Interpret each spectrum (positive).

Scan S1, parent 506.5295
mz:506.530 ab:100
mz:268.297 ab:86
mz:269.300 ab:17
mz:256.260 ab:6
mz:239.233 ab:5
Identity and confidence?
Composition C34H68NO+; not identified further. Some main peaks are unassigned, so the spectrum may be mixed. It comes off at 763 s.

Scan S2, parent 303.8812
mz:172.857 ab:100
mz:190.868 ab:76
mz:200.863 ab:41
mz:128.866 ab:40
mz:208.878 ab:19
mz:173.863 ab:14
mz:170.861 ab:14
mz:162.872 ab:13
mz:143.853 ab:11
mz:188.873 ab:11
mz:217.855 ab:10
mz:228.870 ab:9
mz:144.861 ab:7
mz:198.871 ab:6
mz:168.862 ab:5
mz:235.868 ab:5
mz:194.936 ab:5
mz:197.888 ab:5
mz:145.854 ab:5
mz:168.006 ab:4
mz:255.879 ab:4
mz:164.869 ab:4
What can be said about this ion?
Reads as inorganic or metal-containing ion. (p = 0.80). It comes off at 866 s.

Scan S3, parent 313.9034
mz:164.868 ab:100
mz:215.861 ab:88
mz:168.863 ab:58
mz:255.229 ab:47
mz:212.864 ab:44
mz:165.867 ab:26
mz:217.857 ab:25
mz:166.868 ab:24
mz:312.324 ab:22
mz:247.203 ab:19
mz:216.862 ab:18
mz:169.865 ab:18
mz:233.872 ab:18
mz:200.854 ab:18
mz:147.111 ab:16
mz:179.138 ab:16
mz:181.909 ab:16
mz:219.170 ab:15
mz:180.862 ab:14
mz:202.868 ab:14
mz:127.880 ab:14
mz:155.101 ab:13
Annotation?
Reads as inorganic or metal-containing ion. (p = 0.80). It comes off at 854 s.

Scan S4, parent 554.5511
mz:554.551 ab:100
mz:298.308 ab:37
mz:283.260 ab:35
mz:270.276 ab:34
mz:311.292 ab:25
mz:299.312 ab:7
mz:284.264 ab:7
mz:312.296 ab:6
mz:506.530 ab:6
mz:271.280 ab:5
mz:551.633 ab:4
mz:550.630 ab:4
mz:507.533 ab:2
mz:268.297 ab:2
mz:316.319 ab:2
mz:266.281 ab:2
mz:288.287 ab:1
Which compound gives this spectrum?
Composition C35H72NO3+; not identified further. It comes off at 713 s.

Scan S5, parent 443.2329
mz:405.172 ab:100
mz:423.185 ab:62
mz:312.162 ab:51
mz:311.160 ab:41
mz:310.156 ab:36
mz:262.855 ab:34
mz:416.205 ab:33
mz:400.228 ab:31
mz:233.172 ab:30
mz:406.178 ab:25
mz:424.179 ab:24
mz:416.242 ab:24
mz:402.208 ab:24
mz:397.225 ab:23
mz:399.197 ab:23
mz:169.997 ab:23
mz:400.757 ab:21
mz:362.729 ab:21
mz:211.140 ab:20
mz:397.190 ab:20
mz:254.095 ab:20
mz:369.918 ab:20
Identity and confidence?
Ion formula probably C28H31N2O3+. Some main peaks are unassigned, so the spectrum may be mixed. It comes off at 880 s.

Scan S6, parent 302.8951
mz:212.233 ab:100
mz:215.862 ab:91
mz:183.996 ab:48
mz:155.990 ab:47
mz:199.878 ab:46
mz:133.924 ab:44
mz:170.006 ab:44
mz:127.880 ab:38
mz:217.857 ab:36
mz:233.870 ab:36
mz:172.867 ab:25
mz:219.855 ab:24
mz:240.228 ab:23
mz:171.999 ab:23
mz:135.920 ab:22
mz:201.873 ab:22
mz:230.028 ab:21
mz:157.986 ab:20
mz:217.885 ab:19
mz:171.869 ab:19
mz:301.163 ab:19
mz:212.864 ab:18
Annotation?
Reads as inorganic or metal-containing ion. (p = 0.80). It comes off at 852 s.

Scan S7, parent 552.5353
mz:506.530 ab:100 "C34H68NO+ loss of CH2O2"
mz:268.297 ab:36
mz:507.533 ab:35
mz:550.629 ab:18
mz:508.536 ab:7
mz:269.300 ab:7
What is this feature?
Likely formula C35H69NO3 ([M+H]+, ion C35H70NO3+). (p = 0.79). It comes off at 797 s.

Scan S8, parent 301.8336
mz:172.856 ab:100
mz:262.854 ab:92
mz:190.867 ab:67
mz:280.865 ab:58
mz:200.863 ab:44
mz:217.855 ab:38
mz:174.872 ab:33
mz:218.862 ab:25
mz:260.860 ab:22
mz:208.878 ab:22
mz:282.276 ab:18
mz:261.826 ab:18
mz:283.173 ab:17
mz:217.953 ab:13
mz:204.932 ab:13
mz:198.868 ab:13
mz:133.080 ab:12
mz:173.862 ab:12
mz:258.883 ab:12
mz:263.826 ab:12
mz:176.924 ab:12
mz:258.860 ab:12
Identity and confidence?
Reads as inorganic or metal-containing ion. (p = 0.80). It comes off at 872 s.

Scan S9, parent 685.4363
mz:685.437 ab:100
mz:552.333 ab:23 "C32H50NaO4P+•"
mz:608.396 ab:17 "C36H58NaO4P+•"
mz:496.270 ab:14 "C28H42NaO4P+•"
mz:609.399 ab:8
mz:553.336 ab:8
mz:551.330 ab:6 "C34H48O4P+"
mz:495.266 ab:6 "C30H40O4P+"
mz:664.459 ab:5
mz:497.272 ab:4
mz:665.462 ab:2
mz:607.392 ab:2 "C38H56O4P+ loss of C4H7Na"
mz:318.239 ab:2
mz:440.206 ab:1
mz:554.340 ab:1
mz:194.111 ab:1
mz:320.254 ab:1
mz:311.292 ab:1
mz:366.260 ab:1
mz:177.107 ab:1
mz:280.260 ab:1
mz:133.080 ab:1
Which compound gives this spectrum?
Likely formula C42H63O4P ([M+Na]+, ion C42H63NaO4P+). (p = 0.75). It comes off at 710 s.
Possible structures for C42H63O4P [M+Na]+ (probability): Tris(2,4-di-tert-butylphenyl)phosphate, CC(C)(C)c1ccc(OP(=O)(Oc2ccc(C(C)(C)C)cc2C(C)(C)C)Oc2ccc(C(C)(C)C)cc2C(C)(C)C)c(C(C)(C)C)c1 (30%); not listed (70%)

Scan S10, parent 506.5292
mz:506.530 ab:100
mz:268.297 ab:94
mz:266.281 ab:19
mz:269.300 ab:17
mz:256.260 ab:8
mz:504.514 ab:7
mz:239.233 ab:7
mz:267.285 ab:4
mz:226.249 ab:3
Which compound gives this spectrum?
Ion formula probably C34H68NO+. Some main peaks are unassigned, so the spectrum may be mixed. It comes off at 716 s.

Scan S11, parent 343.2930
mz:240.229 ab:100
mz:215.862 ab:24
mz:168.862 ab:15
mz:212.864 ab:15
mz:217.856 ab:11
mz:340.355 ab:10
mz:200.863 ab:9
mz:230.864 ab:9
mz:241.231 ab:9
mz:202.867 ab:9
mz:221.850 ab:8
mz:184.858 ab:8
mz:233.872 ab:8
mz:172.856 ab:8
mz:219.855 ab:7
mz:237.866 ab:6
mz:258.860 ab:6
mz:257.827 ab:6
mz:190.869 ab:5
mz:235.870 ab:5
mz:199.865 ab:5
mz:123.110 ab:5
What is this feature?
Ion formula probably C19H39N2O3+. A better scan would help confirm this. Some main peaks are unassigned, so the spectrum may be mixed. It comes off at 859 s.

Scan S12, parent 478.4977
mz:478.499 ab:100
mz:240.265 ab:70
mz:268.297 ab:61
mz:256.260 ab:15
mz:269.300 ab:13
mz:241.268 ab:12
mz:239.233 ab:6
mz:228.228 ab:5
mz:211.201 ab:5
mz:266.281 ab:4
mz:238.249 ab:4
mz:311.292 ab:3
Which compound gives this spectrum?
Ion formula probably C32H64NO+. Some main peaks are unassigned, so the spectrum may be mixed. It comes off at 757 s.

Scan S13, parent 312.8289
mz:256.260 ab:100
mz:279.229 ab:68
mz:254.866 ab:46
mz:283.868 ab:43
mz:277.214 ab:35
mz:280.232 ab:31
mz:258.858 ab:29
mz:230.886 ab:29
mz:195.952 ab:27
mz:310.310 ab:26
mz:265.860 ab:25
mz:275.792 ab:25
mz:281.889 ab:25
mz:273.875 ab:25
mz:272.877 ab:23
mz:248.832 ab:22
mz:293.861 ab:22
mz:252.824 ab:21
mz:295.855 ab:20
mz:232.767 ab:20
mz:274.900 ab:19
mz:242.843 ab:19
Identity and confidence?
Reads as inorganic or metal-containing ion. (p = 0.65). It comes off at 921 s.

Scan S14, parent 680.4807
mz:551.329 ab:100 "C34H48O4P+"
mz:607.392 ab:84 "C38H56O4P+ loss of C4H11N"
mz:495.266 ab:48 "C30H40O4P+"
mz:552.333 ab:35
mz:608.396 ab:35
mz:663.455 ab:24 "C42H64O4P+ loss of NH3"
mz:496.270 ab:15
mz:664.459 ab:11
mz:609.398 ab:8
mz:553.335 ab:8
mz:366.260 ab:4
Annotation?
[M+NH4]+ of C42H63O4P, probably Tris(2,4-di-tert-butylphenyl)phosphate, CC(C)(C)c1ccc(OP(=O)(Oc2ccc(C(C)(C)C)cc2C(C)(C)C)Oc2ccc(C(C)(C)C)cc2C(C)(C)C)c(C(C)(C)C)c1. Likely class: Organic phosphoric acids and derivatives. (p = 0.80). It comes off at 717 s.
Possible structures for C42H63O4P [M+NH4]+ (probability): Tris(2,4-di-tert-butylphenyl)phosphate, CC(C)(C)c1ccc(OP(=O)(Oc2ccc(C(C)(C)C)cc2C(C)(C)C)Oc2ccc(C(C)(C)C)cc2C(C)(C)C)c(C(C)(C)C)c1 (80%); not listed (20%)

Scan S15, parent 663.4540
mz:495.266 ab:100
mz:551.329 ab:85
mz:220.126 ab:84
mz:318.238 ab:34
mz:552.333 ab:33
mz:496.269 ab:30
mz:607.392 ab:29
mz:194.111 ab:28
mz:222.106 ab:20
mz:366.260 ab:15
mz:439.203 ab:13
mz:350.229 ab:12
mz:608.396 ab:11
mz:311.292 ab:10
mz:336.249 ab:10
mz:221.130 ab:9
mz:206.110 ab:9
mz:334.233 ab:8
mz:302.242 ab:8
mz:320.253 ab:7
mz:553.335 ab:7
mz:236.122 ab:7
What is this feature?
Tentatively Tris(2,4-di-tert-butylphenyl)phosphate, CC(C)(C)c1ccc(OP(=O)(Oc2ccc(C(C)(C)C)cc2C(C)(C)C)Oc2ccc(C(C)(C)C)cc2C(C)(C)C)c(C(C)(C)C)c1 or a related isomer (C42H63O4P, [M+H]+). It comes off at 691 s.

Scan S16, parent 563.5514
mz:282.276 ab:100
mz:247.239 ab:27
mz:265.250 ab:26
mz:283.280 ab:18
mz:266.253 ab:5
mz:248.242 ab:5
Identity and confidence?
Composition C36H71N2O2+; not identified further. It comes off at 682 s.

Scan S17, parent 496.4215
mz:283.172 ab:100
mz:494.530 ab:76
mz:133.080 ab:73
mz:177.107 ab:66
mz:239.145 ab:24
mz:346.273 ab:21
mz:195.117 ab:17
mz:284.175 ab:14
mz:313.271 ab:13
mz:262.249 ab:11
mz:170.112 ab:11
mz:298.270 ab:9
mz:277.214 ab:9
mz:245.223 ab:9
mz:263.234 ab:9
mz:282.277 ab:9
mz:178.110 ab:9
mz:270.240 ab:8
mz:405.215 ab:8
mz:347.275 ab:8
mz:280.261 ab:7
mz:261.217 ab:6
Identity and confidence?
Ion formula probably C26H58NO7+. Some main peaks are unassigned, so the spectrum may be mixed. It comes off at 677 s.

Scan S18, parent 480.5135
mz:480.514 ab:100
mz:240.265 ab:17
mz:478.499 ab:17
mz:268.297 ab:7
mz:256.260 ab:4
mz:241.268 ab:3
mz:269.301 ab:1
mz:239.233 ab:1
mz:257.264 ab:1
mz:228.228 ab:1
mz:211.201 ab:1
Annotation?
Ion formula probably C32H66NO+. It comes off at 768 s.

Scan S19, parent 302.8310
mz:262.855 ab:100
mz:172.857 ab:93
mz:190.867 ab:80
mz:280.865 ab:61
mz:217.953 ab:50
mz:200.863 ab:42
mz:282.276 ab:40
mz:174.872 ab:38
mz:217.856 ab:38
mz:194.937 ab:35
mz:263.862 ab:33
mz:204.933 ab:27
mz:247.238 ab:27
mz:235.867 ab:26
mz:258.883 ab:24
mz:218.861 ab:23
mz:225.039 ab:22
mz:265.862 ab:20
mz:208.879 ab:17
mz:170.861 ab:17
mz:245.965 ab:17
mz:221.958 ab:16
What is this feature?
Reads as inorganic or metal-containing ion. (p = 0.65). It comes off at 900 s.

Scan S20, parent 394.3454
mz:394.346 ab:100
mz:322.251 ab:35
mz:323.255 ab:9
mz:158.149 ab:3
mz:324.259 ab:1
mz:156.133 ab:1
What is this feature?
Ion formula probably C28H44N+. It comes off at 804 s.

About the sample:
Organism: Aspergillus terreus
Instrument: impact II
Study design: Aspergillus terreus NIH2624 was cultured in different media (AF6, YPD, EG:JM) to profile its metabolites. The design compares metabolite profiles across growth media.
This injection: strain: NIH2624; method: impact II; extract: butanol; medium: YPD
Dataset: Aspergillus terreus NIH2624 in different media
Tags: Aspergillus terreus NIH2624, Aspergillus
